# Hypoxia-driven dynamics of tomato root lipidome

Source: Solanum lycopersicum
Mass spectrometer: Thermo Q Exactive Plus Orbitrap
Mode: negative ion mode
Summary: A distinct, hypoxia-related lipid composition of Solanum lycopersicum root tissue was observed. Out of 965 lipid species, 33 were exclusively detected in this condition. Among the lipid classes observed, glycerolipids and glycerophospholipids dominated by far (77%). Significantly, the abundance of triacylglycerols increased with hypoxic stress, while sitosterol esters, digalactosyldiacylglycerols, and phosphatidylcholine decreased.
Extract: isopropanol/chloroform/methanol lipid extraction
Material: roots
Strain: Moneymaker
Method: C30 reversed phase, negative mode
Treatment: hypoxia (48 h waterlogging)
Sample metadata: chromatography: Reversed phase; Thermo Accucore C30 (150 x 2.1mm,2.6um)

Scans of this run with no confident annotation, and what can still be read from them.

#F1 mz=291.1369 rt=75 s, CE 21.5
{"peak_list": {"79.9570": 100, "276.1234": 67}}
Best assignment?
Ion formula probably C14H24ClO4-. This ion alone may not settle the call. The spectrum may be mixed.

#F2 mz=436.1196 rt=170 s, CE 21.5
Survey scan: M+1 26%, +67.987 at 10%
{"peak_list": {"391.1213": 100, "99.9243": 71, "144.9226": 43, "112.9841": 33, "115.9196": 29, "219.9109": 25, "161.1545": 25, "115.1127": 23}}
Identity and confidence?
Unassigned.

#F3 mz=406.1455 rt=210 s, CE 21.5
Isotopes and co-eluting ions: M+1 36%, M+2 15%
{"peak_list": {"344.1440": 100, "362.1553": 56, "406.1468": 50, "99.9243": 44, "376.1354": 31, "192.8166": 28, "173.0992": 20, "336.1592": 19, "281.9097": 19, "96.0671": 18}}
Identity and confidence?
Neutral losses: CH2O to 376.1354, CO2 to 362.1553.

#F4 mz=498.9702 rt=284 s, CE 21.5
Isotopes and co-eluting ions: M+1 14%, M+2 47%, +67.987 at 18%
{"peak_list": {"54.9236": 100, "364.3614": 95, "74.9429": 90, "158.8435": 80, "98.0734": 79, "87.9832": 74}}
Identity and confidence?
Reads as inorganic or metal-containing ion.

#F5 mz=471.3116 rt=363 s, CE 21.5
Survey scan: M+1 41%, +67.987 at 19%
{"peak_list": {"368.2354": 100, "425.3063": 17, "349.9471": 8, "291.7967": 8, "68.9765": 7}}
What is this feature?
Ion formula probably C29H43O5-.
Fragment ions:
368.2354 C24H32O3-•
425.3063 C28H41O3-

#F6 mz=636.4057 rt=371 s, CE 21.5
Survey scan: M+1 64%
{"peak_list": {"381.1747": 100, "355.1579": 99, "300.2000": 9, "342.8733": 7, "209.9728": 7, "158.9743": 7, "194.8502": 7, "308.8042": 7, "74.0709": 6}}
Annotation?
Formula candidates: C34H58N3O6S- (score 0.27, explains 66%).

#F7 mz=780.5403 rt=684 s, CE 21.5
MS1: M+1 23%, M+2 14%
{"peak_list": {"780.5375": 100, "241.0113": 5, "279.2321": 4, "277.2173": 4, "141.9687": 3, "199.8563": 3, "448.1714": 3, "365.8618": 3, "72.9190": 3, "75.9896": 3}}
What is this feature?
Tentatively the lipid PI-Cer 34:0;O2 (C40H80NO11P, [M-H]-).

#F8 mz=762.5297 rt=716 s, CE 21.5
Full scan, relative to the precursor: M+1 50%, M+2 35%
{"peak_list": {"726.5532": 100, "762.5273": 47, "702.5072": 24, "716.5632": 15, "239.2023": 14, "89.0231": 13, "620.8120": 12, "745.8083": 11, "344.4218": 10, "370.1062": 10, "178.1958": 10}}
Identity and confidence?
Probably HexCer 35:2;O3, C41H77NO9, as [M+Cl]-.
Fragment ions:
239.2023 C15H27O2-
370.1062 C17H21ClNO6-
702.5072 C39H73ClNO7-
726.5532 C41H76NO9-
762.5273 C41H77ClNO9- (precursor)

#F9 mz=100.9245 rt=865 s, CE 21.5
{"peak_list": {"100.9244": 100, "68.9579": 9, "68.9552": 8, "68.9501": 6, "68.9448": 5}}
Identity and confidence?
Reads as inorganic or metal-containing ion. The spectrum may be mixed.

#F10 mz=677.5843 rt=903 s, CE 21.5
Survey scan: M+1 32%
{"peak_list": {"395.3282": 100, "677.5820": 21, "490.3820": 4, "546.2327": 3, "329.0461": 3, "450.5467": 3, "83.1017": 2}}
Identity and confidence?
Ion formula probably C41H77N2O5-.
Possible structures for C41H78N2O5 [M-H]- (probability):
CCCCCCCCC=CCCCCCCCC(=O)OC(CCCCCCCCC)CCCCCCCC(=O)NC(CCCN)C(=O)O (0.24)
none of these (0.76)
Fragment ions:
395.3282 C23H43N2O3-
677.5820 C41H77N2O5- (precursor)

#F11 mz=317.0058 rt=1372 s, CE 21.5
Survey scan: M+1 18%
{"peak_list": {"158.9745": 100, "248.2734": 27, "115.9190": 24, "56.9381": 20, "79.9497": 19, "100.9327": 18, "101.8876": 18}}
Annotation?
Reads as inorganic or metal-containing ion.

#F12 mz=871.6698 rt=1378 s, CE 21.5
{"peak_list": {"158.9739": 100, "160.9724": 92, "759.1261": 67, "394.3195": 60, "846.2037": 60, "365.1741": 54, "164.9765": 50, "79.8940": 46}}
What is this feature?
Ion formula probably C53H91O9-. A better scan would help confirm this. Much of the strong signal is not assigned to this ion.

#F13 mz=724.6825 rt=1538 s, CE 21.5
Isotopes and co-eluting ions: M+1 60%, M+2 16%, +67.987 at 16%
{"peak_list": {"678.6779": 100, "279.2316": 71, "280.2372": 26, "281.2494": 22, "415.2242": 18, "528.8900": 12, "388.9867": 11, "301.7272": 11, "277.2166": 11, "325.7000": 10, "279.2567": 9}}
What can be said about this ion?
Composition C45H90NO5-; not identified further.

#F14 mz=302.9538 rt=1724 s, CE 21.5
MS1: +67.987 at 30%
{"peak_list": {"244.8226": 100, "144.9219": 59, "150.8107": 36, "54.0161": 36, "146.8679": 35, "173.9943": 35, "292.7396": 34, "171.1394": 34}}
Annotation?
Reads as inorganic or metal-containing ion.
